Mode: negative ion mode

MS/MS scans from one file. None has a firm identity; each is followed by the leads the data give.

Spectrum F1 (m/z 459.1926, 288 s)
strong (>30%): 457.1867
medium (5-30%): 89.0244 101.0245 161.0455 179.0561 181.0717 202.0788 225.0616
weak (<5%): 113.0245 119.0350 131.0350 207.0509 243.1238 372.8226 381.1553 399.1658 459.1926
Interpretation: By mass alone: 161.0455 C6H9O5-, 101.0245 C4H5O3-, 89.0244 C3H5O3-.

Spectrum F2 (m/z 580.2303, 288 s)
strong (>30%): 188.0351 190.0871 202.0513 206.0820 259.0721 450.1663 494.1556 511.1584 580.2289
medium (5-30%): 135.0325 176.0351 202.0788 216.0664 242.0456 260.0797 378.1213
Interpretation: Tentative formulas, best first: C30H34N3O9- 0.49.

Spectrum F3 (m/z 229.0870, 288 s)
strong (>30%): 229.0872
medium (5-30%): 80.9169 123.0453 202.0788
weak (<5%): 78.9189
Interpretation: Ion C14H13O3-, likely [M-H]- of C14H14O3; structure open.

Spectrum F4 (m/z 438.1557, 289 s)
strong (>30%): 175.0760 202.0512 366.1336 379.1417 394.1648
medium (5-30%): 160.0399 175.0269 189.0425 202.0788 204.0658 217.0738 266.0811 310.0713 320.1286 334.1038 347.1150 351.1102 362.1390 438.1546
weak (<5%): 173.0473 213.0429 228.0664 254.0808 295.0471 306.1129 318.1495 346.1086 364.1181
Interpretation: Ion C24H24NO7-, likely [M-H]- of C24H25NO7; structure open. (p = 0.91).
Peak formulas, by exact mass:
- 438.1546 precursor
- 379.1417 C22H21NO5-•
- 362.1390 C22H20NO4- (loss of C2H4O3)
- 320.1286 C20H18NO3-
- 310.0713 C17H12NO5-
- 306.1129 C19H16NO3-
- 204.0658 C11H10NO3-
- 202.0512 C11H8NO3-
- 175.0760 C11H11O2-
- 175.0269 C9H5NO3-•
- 160.0399 C9H6NO2-

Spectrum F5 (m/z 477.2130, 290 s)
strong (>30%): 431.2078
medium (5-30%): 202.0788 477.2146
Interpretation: Composition C25H33O9-; not identified further. (p = 1.00).
Peak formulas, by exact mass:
- 477.2146 precursor
- 431.2078 C24H31O7- (loss of CH2O2)

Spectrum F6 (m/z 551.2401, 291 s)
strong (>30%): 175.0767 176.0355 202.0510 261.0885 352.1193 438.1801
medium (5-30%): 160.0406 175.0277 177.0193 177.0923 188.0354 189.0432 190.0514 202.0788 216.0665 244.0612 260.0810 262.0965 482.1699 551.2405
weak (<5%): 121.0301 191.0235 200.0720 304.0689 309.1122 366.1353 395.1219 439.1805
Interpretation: Ion C30H35N2O8-, likely [M-H]- of C30H36N2O8; structure open. (p = 0.81).
Peak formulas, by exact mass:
- 551.2405 precursor
- 482.1699 C25H26N2O8-•
- 438.1801 C24H26N2O6-•
- 366.1353 C21H20NO5-
- 352.1193 C20H18NO5-
- 262.0965 C13H14N2O4-•
- 261.0885 C13H13N2O4-
- 260.0810 C13H12N2O4-•
- 244.0612 C13H10NO4-
- 216.0665 C12H10NO3-
- 202.0510 C11H8NO3-
- 200.0720 C12H10NO2-
- 190.0514 C10H8NO3-
- 188.0354 C10H6NO3-
- 177.0923 C11H13O2-
- 177.0193 C9H5O4-
- 176.0355 C9H6NO3-
- 175.0767 C11H11O2-
- 160.0406 C9H6NO2-

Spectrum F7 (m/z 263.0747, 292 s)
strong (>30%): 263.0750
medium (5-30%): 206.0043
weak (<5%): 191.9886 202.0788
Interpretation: Best ion formula, uncertain: C14H15O3S-. (p = 0.61).
Peak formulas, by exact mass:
- 263.0750 precursor
- 206.0043 C10H6O3S-•

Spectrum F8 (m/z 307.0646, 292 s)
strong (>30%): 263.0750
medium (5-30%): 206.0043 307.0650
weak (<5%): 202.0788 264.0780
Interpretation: Best ion formula, uncertain: C15H15O5S-. (p = 0.52).
Peak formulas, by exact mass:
- 307.0650 precursor
- 263.0750 C14H15O3S- (loss of CO2)

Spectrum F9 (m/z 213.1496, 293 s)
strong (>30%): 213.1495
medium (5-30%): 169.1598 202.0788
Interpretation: Best ion formula, uncertain: C12H21O3-.

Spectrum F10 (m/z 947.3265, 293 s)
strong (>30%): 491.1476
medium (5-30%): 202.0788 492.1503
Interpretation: Best ion formula, uncertain: C50H56ClO16-. Another ion of the same compound would help confirm this. (p = 0.89).
Peak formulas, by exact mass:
- 491.1476 C25H28ClO8-

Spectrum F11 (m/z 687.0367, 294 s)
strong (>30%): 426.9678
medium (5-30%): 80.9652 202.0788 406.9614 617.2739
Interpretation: Likely inorganic or metal-containing ion. (p = 0.65)

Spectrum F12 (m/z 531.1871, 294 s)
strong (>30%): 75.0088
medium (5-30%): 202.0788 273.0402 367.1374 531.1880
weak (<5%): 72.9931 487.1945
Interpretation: Ion C30H28NO8-, likely [M-H]- of C30H29NO8; structure open. What was isolated is the M+1 isotope of that ion. (p = 0.73)

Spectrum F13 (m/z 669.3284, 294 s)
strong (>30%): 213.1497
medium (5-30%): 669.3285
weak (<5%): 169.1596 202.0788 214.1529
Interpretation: Tentative formulas, best first: C37H49O11- 0.86. The first would be C37H50O11 as [M-H]-.

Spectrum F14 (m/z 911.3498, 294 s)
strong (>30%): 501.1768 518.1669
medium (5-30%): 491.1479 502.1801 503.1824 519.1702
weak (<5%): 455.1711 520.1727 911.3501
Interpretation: [2M-H]- of C25H28O8; a weak lead is Dehydroaustinol, C=C1C2(C=CC(=O)OC2(C)C)CCC2(C)C13OC14C(=O)OC(C)(C(=C)C12C(=O)OC4C)C3O or something close to it. Another ion of the same compound would help confirm this. (p = 0.69).
Peak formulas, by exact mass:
- 911.3501 precursor
- 501.1768 C26H29O10-

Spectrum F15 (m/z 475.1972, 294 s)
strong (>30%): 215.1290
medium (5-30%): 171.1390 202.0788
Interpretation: Best ion formula, uncertain: C25H31O9-. (p = 0.52).
Peak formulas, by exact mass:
- 215.1290 C11H19O4-
- 171.1390 C10H19O2-
